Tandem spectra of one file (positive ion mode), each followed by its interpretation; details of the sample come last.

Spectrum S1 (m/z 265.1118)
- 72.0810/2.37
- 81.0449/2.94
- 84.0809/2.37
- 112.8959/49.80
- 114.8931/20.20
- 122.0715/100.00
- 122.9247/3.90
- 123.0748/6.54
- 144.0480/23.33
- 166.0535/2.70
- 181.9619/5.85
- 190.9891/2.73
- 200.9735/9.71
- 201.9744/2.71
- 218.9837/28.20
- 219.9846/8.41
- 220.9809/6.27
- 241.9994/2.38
Composition C12H17N4OS+; not identified further. Likely class: Diazines. This scan alone may not settle the call. Observed at 0.2 min.

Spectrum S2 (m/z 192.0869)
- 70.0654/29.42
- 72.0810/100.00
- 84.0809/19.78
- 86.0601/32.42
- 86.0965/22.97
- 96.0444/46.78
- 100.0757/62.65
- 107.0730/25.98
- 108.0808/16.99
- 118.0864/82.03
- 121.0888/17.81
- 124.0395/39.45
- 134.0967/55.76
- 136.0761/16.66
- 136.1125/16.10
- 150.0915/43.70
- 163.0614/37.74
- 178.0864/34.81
Assigned ions: 118.0864 C5H12NO2+, 72.0810 C4H10N+. Best ion formula, uncertain: C7H14NO5+. Observed at 0.3 min.

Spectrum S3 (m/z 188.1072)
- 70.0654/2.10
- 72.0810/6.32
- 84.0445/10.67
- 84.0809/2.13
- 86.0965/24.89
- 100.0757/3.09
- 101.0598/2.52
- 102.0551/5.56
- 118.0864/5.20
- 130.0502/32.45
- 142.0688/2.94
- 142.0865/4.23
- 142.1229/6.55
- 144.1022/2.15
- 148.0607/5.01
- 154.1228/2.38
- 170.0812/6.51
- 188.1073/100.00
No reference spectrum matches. No formula scored well. Small ions: 84.0445 C4H6NO+, 70.0654 C4H8N+. Often a marker: 84.0445 (glutamate or glutamine fragment); isomers are possible. Observed at 0.4 min.

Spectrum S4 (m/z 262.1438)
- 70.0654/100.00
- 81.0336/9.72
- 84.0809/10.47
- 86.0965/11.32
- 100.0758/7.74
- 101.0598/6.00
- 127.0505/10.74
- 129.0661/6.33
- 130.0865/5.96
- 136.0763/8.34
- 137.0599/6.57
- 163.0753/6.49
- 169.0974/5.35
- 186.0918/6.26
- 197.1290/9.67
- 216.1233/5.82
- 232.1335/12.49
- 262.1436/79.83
Fragment formulas: 232.1335 C14H18NO2+, 86.0965 C5H12N+, 70.0654 C4H8N+. Likely formula C15H19NO3 ([M+H]+, ion C15H20NO3+). Observed at 0.6 min.

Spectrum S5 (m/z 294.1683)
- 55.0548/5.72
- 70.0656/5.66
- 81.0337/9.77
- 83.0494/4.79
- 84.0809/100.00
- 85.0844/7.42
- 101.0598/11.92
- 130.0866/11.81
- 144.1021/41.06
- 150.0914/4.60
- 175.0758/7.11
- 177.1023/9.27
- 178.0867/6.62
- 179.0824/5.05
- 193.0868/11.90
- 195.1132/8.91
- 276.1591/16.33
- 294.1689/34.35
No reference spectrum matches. No formula scored well. Mass differences fit H2O to 276.1591. Small ions: 144.1021 C7H14NO2+, 130.0866 C6H12NO2+, 101.0598 C5H9O2+, 84.0809 C5H10N+, 81.0337 C5H5O+. Often a marker: 84.0809 (lysine or pipecolate immonium); isomers are possible. Observed at 0.6 min.

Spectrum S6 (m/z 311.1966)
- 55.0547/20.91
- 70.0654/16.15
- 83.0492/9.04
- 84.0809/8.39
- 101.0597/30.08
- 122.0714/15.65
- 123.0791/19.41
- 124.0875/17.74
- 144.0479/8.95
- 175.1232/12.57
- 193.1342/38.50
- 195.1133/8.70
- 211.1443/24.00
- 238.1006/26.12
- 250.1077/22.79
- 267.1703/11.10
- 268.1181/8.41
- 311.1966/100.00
Main product ions: 211.1443 C11H19N2O2+, 193.1342 C11H17N2O+, 101.0597 C5H9O2+, 55.0547 C4H7+. Best ion formula, uncertain: C16H27N2O4+. Observed at 0.7 min.

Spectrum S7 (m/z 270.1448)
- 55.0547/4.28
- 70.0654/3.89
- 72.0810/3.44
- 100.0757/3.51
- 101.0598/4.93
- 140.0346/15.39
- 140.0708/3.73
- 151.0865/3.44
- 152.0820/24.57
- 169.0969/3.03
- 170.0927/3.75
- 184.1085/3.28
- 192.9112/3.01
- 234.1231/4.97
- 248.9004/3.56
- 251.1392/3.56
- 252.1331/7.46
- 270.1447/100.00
Peaks explained: 234.1231 C12H16N3O2+, 152.0820 C7H10N3O+, 140.0346 C6H6NO3+. Best ion formula, uncertain: C12H20N3O4+. Observed at 0.8 min.

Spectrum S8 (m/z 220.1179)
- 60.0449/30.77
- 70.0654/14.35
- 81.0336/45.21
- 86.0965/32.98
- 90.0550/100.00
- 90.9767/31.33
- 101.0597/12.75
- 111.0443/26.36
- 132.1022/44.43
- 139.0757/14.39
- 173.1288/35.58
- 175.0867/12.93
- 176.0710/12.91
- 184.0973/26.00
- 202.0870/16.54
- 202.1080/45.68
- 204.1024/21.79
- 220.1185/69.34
Main product ions: 202.1080 C9H16NO4+, 132.1022 C6H14NO2+, 90.0550 C3H8NO2+, 86.0965 C5H12N+, 81.0336 C5H5O+, 60.0449 C2H6NO+. Tentatively pantothenic acid, CC(C)(CO)C(O)C(=O)NCCC(=O)O (C9H17NO5, [M+H]+). Observed at 0.8 min.
Candidates for C9H17NO5 [M+H]+, with the chance of each: 58% pantothenic acid, CC(C)(CO)C(O)C(=O)NCCC(=O)O | 3% 2-[(2,4-dihydroxy-3,3-dimethylbutanoyl)amino]propanoic acid, CC(NC(=O)C(O)C(C)(C)CO)C(=O)O | 39% none of these

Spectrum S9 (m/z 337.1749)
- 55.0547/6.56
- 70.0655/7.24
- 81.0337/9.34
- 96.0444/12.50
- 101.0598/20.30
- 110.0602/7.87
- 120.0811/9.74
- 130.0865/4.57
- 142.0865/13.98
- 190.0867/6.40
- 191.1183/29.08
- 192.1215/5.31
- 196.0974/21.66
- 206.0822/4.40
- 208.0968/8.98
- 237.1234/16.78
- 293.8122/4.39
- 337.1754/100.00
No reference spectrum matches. Tentative formulas, best first: C17H25N2O5+ (82% of fragment height). Mass differences fit C6H10O4 to 191.1183. Small ions: 142.0865 C7H12NO2+, 120.0811 C8H10N+, 101.0598 C5H9O2+, 96.0444 C5H6NO+, 81.0337 C5H5O+. Often a marker: 120.0811 (phenylalanine immonium); isomers are possible. Observed at 0.9 min.

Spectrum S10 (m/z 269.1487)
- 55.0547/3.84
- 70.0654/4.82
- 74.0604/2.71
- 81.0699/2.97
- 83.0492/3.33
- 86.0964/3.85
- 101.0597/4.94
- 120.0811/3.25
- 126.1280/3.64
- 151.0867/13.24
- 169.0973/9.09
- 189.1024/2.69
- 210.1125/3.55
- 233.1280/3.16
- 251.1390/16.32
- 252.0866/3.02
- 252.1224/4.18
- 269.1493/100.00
Best ion formula, uncertain: C13H21N2O4+. This scan alone may not settle the call. Observed at 1.0 min.

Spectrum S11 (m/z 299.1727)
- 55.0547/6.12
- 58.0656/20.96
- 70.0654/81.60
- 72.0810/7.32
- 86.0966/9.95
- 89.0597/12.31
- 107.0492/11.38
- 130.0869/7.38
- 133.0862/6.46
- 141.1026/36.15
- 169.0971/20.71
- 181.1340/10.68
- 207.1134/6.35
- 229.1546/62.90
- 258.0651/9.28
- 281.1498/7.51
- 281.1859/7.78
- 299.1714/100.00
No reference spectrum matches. Tentative formulas, best first: C11H28N2O5P+ (82% of fragment height). Small ions: 169.0971 C8H13N2O2+, 141.1026 C7H13N2O+, 89.0597 C4H9O2+, 70.0654 C4H8N+, 58.0656 C3H8N+. Often a marker: 89.0597 (polyethylene glycol unit), 70.0654 (proline immonium); isomers are possible. Observed at 1.1 min.

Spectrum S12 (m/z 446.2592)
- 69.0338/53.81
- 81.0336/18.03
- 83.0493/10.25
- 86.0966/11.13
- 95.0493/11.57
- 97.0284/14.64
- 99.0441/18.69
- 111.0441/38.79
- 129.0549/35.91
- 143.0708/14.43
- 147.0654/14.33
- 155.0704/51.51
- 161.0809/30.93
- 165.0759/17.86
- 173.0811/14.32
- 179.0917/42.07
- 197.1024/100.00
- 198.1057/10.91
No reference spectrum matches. Tentative formulas, best first: C18H40NO11+ (97% of fragment height). Small ions: 161.0809 C7H13O4+, 155.0704 C8H11O3+, 129.0549 C6H9O3+, 111.0441 C6H7O2+, 69.0338 C4H5O+. Observed at 1.1 min.

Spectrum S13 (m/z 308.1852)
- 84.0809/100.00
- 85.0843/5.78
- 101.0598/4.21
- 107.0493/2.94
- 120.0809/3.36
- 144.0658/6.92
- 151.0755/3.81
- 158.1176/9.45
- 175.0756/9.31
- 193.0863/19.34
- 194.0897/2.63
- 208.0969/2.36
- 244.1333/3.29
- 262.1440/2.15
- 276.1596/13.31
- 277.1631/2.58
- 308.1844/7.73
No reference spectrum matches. Tentative formulas, best first: C17H26NO4+ (86% of fragment height). Assuming C17H26NO4+: fragment formulas: 193.0863 C11H13O3+, 84.0809 C5H10N+. Mass differences fit CH4O to 276.1596. Observed at 1.2 min.

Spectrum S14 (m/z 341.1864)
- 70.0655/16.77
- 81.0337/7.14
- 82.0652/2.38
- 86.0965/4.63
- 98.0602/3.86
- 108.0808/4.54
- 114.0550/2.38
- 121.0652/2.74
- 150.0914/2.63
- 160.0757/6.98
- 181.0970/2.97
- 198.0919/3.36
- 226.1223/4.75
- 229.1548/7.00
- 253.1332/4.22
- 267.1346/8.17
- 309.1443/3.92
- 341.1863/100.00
Best ion formula, uncertain: C20H25N2O3+. This scan alone may not settle the call. Observed at 1.3 min.

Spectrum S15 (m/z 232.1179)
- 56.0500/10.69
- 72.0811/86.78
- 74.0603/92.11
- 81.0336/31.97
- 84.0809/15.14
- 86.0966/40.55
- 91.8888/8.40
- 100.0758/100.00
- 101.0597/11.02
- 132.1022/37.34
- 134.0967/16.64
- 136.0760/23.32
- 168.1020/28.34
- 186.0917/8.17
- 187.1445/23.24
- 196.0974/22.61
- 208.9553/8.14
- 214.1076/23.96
Composition C10H18NO5+; not identified further. Likely class: Carboxylic acids and derivatives. This scan alone may not settle the call. Observed at 1.3 min.

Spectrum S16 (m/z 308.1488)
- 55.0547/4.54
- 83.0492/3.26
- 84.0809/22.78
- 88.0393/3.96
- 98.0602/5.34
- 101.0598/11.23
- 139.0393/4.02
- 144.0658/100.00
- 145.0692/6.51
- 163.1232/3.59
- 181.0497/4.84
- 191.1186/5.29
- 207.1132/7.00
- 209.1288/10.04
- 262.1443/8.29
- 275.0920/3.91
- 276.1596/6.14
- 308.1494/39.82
Peaks explained: 262.1443 C15H20NO3+, 181.0497 C9H9O4+, 144.0658 C6H10NO3+, 101.0598 C5H9O2+, 98.0602 C5H8NO+, 84.0809 C5H10N+. Likely formula C16H21NO5 ([M+H]+, ion C16H22NO5+). Observed at 1.4 min.
Candidates for C16H21NO5 [M+H]+, with the chance of each: 21% 2-(4-phenylbutanoylamino)hexanedioic acid, O=C(O)CCCC(NC(=O)CCCc1ccccc1)C(=O)O | 79% none of these

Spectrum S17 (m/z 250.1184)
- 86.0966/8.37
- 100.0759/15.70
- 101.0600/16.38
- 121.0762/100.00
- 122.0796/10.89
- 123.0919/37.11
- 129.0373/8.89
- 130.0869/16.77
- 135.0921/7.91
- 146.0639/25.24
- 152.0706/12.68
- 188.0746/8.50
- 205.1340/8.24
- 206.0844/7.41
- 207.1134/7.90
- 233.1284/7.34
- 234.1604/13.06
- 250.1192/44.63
Peaks explained: 123.0919 C7H11N2+, 121.0762 C7H9N2+. Best ion formula, uncertain: C12H16N3O3+. Observed at 1.5 min.
Candidates for C12H17N3O4 [M+H-H2O]+, with the chance of each: 30% Agaritine, NC(CCC(=O)NNc1ccc(CO)cc1)C(=O)O | 70% none of these

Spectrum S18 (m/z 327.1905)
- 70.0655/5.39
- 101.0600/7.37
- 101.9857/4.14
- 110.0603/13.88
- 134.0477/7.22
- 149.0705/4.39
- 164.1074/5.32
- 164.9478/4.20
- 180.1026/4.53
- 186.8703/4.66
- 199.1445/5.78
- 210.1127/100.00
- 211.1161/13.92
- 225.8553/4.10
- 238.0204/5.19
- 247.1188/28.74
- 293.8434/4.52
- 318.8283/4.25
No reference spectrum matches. No formula scored well. Small ions: 164.1074 C10H14NO+, 110.0603 C6H8NO+, 101.0600 C5H9O2+, 70.0655 C4H8N+. Observed at 1.6 min.

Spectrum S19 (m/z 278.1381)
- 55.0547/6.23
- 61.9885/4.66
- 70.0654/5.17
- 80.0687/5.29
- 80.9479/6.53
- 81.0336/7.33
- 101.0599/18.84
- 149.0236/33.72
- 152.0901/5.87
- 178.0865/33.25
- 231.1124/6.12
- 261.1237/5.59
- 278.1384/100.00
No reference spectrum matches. Tentative formulas, best first: C15H20NO4+ (62% of fragment height). Small ions: 101.0599 C5H9O2+, 81.0336 C5H5O+, 70.0654 C4H8N+, 55.0547 C4H7+. Often a marker: 70.0654 (proline immonium); isomers are possible. Observed at 1.6 min.

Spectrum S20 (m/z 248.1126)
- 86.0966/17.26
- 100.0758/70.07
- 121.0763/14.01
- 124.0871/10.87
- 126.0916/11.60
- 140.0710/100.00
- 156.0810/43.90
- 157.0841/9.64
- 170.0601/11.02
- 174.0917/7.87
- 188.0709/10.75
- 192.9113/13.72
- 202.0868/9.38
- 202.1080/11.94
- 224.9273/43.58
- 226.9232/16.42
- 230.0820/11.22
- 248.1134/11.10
Fragments: 202.1080 C9H16NO4+, 140.0710 C7H10NO2+, 126.0916 C7H12NO+, 100.0758 C5H10NO+, 86.0966 C5H12N+. Likely formula C10H17NO6 ([M+H]+, ion C10H18NO6+). Observed at 1.7 min.

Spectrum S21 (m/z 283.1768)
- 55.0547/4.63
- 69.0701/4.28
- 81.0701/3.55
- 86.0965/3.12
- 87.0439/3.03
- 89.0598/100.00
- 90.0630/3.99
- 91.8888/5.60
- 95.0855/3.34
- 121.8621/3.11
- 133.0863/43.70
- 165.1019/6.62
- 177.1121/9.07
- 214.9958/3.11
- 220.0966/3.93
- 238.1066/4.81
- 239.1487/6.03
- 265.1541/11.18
Best ion formula, uncertain: C13H23N4O3+. This spectrum alone may not be enough to confirm it. Observed at 1.9 min.

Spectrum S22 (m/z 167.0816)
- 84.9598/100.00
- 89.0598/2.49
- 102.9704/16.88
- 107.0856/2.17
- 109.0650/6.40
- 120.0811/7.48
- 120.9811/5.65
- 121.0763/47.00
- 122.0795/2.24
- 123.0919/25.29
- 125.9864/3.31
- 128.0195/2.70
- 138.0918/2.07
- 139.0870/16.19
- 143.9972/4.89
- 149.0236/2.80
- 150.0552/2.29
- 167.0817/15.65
Fragment formulas: 139.0870 C7H11N2O+, 123.0919 C7H11N2+, 121.0763 C7H9N2+. Likely formula C8H10N2O2 ([M+H]+, ion C8H11N2O2+). Observed at 1.9 min.

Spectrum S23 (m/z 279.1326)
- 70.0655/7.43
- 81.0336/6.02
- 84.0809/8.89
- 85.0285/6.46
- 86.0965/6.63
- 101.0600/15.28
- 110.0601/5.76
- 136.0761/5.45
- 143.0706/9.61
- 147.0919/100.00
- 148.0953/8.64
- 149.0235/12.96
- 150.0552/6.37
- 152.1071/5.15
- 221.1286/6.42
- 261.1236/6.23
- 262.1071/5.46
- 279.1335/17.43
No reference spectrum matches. No formula scored well. Small ions: 147.0919 C9H11N2+, 143.0706 C7H11O3+, 101.0600 C5H9O2+, 84.0809 C5H10N+, 70.0655 C4H8N+. Observed at 2.0 min.

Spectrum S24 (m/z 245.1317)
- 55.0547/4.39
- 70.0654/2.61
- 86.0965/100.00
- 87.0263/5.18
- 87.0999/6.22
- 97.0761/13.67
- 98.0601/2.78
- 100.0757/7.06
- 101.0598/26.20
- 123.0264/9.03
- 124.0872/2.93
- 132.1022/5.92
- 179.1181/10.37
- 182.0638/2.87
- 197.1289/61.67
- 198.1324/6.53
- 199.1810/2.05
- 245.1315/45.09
Main product ions: 197.1289 C10H17N2O2+, 101.0598 C5H9O2+, 97.0761 C5H9N2+, 86.0965 C5H12N+. Best ion formula, uncertain: C11H21N2O2S+. Observed at 2.0 min.

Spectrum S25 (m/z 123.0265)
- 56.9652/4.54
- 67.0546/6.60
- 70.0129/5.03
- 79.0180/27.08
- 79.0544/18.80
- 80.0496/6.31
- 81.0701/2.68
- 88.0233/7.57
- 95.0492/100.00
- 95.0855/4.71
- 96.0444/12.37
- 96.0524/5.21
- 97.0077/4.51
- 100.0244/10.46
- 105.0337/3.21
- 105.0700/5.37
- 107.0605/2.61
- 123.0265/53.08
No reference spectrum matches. No formula scored well. Observed at 2.0 min.
